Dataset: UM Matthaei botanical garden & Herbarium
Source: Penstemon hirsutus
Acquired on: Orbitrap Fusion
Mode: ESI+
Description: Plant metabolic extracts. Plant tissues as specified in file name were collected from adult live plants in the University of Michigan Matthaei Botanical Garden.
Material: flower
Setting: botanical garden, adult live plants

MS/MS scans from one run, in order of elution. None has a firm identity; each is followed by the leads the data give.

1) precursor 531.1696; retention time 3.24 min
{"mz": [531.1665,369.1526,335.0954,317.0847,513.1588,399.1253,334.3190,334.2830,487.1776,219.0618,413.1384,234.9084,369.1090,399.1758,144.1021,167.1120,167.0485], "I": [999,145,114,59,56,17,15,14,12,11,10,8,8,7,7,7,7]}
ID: Ion formula probably C21H32NaO14+.
Peak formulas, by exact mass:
- 531.1665: C21H32NaO14+ precursor
- 513.1588: C21H30NaO13+
- 487.1776: C20H32NaO12+
- 399.1253: C16H24NaO10+
- 369.1526: C16H26NaO8+
- 335.0954: C11H20NaO10+
- 317.0847: C11H18NaO9+
- 167.0485: C12H7O+

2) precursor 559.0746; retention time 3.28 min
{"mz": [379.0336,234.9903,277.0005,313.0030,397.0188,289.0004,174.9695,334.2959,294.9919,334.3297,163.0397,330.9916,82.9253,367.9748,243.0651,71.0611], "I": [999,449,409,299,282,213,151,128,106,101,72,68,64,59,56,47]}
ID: Ranked ion formulas (unconfirmed): C22H23O15S+ 0.60. If right, neutral C22H22O15S, [M+H]+. Under C22H23O15S+: main product ions: 379.0336 C13H15O11S+, 294.9919 C12H7O7S+, 289.0004 C10H9O8S+, 277.0005 C9H9O8S+, 243.0651 C14H11O4+, 234.9903 C7H7O7S+, 174.9695 C5H3O5S+, 163.0397 C9H7O3+.

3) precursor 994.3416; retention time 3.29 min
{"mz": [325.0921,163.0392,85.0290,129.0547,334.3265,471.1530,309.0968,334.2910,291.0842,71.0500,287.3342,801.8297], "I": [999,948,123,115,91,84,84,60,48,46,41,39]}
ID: Likely formula C42H56O26 ([M+NH4]+, ion C42H60NO26+).
Peak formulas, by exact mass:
- 325.0921: C15H17O8+
- 309.0968: C15H17O7+
- 163.0392: C9H7O3+
- 129.0547: C6H9O3+
- 85.0290: C4H5O2+
- 71.0500: C4H7O+
